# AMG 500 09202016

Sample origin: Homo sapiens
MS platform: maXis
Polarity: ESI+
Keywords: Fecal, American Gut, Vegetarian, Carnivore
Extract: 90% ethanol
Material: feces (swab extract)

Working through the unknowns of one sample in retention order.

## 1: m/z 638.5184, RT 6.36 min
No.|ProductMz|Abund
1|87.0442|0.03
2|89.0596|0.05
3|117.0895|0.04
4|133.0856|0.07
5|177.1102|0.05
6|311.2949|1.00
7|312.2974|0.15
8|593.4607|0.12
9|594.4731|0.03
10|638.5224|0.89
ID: Mass differences fit C2H7N to 593.4607. [M+NH4]+ of C34H68O9; probably CCCCCCCCCCCCCCCCCC(=O)OCCOCCOCCOCCOCCOCCOCCOCC or a near isomer.
Candidates for C34H68O9 [M+NH4]+, with the chance of each: 73% CCCCCCCCCCCCCCCCCC(=O)OCCOCCOCCOCCOCCOCCOCCOCC; 27% something else

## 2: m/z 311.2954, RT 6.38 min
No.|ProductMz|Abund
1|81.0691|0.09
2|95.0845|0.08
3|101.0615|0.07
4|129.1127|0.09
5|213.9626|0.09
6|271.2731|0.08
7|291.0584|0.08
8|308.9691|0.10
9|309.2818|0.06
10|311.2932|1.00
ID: Ion formula C20H39O2+; adduct and structure open. A better scan would help confirm this.

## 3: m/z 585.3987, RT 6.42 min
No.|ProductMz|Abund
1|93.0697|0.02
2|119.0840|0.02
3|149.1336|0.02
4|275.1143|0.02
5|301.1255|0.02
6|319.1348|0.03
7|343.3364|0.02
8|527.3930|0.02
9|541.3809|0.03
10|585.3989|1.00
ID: Ion formula C30H58NaO9+; adduct and structure open. A better scan would help confirm this.

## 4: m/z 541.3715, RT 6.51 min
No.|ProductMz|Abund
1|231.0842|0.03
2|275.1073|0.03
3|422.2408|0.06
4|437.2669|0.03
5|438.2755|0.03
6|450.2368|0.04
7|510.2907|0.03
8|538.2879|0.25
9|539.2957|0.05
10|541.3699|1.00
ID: Ion formula C28H54NaO8+; adduct and structure open. A better scan would help confirm this.

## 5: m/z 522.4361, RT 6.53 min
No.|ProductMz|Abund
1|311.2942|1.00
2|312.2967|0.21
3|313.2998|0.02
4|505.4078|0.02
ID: Ion formula C28H60NO7+; adduct and structure open. Some main peaks are unassigned, so the spectrum may be mixed.

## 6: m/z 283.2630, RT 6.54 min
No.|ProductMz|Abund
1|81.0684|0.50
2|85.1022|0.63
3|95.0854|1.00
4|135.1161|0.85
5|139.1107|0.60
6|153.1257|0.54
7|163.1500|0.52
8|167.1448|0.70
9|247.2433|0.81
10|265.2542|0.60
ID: Ion formula C18H35O2+; adduct and structure open. Possibly formed in the source. Some main peaks are unassigned, so the spectrum may be mixed.

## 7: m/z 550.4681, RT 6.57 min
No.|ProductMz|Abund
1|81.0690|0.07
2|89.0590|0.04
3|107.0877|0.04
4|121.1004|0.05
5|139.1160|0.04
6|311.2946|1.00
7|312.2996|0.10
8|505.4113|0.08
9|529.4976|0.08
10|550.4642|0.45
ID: Ion formula C30H64NO7+; adduct and structure open. Some main peaks are unassigned, so the spectrum may be mixed.

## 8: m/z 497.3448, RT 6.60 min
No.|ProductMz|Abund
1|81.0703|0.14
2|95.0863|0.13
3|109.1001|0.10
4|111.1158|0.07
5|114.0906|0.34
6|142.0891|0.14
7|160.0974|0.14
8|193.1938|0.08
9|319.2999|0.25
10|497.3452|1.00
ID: By mass alone: 160.0974 C7H14NO3+, 111.1158 C8H15+, 95.0863 C7H11+, 81.0703 C6H9+.
